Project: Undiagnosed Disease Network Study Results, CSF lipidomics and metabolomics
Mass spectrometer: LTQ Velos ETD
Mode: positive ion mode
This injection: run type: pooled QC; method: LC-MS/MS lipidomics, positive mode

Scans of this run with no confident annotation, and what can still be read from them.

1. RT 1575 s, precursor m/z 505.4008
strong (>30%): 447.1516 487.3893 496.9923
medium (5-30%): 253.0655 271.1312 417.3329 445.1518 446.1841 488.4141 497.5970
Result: Best ion formula, uncertain: C30H53N2O4+.

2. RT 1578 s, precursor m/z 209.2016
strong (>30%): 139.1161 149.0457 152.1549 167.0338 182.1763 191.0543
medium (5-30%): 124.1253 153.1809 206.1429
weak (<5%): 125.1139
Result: The ion is C13H25N2+. This scan alone may not settle the call.

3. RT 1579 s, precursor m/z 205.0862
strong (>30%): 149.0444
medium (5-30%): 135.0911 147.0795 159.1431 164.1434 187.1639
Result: Reads as siloxane background ion. This scan alone may not settle the call.

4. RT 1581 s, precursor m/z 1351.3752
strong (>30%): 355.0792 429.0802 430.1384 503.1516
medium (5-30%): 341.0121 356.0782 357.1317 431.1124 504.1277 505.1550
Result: Reads as siloxane background ion. This scan alone may not settle the call.

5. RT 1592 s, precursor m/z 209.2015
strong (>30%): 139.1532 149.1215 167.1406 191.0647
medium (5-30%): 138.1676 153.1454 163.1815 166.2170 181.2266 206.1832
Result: The ion is C13H25N2+. This scan alone may not settle the call.

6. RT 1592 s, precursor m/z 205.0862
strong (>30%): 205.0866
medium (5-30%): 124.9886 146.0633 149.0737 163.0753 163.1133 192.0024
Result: Best ion formula, uncertain: C12H13O3+. This scan alone may not settle the call.

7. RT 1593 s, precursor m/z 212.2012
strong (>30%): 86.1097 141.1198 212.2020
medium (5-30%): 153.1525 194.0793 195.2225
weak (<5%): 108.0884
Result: Best ion formula, uncertain: C13H26NO+. This scan alone may not settle the call.

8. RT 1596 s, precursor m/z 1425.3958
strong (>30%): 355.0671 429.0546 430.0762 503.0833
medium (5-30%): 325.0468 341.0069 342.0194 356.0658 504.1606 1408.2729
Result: Reads as siloxane background ion. This scan alone may not settle the call.

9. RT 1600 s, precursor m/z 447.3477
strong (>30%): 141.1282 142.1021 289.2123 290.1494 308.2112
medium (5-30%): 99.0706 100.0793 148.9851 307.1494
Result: Best ion formula, uncertain: C28H47O4+.

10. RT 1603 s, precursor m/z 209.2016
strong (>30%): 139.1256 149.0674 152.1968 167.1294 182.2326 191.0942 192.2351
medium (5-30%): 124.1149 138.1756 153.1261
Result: The ion is C13H25N2+. This scan alone may not settle the call.

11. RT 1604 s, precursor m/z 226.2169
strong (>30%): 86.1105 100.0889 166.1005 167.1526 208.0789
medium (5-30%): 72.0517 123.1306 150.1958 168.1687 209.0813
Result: Best ion formula, uncertain: C14H28NO+. This scan alone may not settle the call.

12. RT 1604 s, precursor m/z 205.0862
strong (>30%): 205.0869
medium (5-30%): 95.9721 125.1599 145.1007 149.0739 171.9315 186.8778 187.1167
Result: Best ion formula, uncertain: C12H13O3+. This scan alone may not settle the call.

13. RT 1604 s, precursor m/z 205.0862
strong (>30%): 149.0231 [C8H5O3+]
medium (5-30%): 145.0205 163.1069 164.0207 187.1984
weak (<5%): 109.1370 147.1469 161.1408
Result: C12H13O3+; most likely C12H12O3 as [M+H]+. No structure assigned.
Possible structures for C12H14O4 [M+H-H2O]+ (probability): Monobutyl phthalate, CCCCOC(=O)c1ccccc1C(=O)O (0.14) | none of these (0.86)

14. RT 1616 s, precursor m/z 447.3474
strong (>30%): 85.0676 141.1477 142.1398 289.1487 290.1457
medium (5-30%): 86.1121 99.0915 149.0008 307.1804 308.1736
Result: The ion is C28H47O4+. This scan alone may not settle the call. Some main peaks are unassigned, so the spectrum may be mixed.

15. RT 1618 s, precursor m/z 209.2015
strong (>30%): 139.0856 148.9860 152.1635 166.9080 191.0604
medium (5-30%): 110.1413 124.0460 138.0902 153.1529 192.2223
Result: Best ion formula, uncertain: C13H25N2+. This scan alone may not settle the call.

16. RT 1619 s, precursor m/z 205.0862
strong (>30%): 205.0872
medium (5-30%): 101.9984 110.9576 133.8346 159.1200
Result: Best ion formula, uncertain: C12H13O3+. This scan alone may not settle the call.

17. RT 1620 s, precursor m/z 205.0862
strong (>30%): 149.0591 [C9H9O2+]
medium (5-30%): 177.1640 187.1940
Result: Best ion formula, uncertain: C12H13O3+.

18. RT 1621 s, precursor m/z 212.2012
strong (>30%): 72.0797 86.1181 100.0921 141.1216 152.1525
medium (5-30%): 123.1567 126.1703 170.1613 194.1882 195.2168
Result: Best ion formula, uncertain: C13H26NO+.

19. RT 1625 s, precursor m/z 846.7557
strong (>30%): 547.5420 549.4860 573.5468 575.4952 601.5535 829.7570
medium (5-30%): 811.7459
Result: The ion is C53H100NO6+.

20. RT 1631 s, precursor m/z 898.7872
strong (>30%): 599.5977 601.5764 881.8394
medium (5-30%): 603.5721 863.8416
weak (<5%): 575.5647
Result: Best ion formula, uncertain: C57H104NO6+. This scan alone may not settle the call. Some main peaks are unassigned, so the spectrum may be mixed.

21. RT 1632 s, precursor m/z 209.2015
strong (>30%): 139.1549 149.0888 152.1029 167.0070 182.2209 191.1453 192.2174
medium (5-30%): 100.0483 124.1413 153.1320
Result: The ion is C13H25N2+. This scan alone may not settle the call.

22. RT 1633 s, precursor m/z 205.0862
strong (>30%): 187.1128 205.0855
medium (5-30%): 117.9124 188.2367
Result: Best ion formula, uncertain: C12H13O3+.

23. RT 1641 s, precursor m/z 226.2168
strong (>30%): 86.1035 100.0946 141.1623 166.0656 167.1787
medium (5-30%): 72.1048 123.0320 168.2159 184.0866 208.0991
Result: Best ion formula, uncertain: C14H28NO+. This scan alone may not settle the call.

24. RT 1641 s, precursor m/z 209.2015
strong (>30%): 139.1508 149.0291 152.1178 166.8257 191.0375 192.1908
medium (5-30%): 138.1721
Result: The ion is C13H25N2+. This scan alone may not settle the call.

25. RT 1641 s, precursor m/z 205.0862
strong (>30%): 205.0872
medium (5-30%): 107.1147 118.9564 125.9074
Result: Best ion formula, uncertain: C12H13O3+.

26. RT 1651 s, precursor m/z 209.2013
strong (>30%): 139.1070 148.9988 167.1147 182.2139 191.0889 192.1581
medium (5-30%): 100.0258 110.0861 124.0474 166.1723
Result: The ion is C13H25N2+. This scan alone may not settle the call.

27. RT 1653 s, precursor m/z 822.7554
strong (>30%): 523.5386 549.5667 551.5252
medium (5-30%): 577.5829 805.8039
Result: The ion is C51H100NO6+. This scan alone may not settle the call.

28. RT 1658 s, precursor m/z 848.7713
strong (>30%): 549.5258 [C36H69O3+] 551.5256 575.5427 [C38H71O3+] 577.5262
medium (5-30%): 831.7712 [C53H101NO5+•]
weak (<5%): 603.5873
Result: Best ion formula, uncertain: C53H102NO6+.

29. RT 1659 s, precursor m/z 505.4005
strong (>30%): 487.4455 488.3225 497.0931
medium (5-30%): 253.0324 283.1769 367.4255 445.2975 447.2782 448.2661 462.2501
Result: Best ion formula, uncertain: C30H53N2O4+. This scan alone may not settle the call. Some main peaks are unassigned, so the spectrum may be mixed.

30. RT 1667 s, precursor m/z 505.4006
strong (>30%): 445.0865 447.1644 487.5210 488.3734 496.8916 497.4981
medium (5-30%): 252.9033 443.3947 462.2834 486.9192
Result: Best ion formula, uncertain: C30H53N2O4+. This scan alone may not settle the call.

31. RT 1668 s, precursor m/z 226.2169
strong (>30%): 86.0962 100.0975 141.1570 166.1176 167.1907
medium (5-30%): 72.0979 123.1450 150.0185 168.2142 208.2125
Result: Best ion formula, uncertain: C14H28NO+.

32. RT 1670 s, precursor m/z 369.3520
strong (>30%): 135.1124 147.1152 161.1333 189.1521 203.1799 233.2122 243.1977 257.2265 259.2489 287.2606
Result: Best ion formula, uncertain: C27H45+. This scan alone may not settle the call. Some main peaks are unassigned, so the spectrum may be mixed.

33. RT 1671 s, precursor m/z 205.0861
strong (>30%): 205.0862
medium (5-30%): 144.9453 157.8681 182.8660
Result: Best ion formula, uncertain: C12H13O3+.

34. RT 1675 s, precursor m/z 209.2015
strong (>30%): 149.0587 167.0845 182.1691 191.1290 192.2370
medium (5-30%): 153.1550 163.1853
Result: The ion is C13H25N2+. This scan alone may not settle the call.
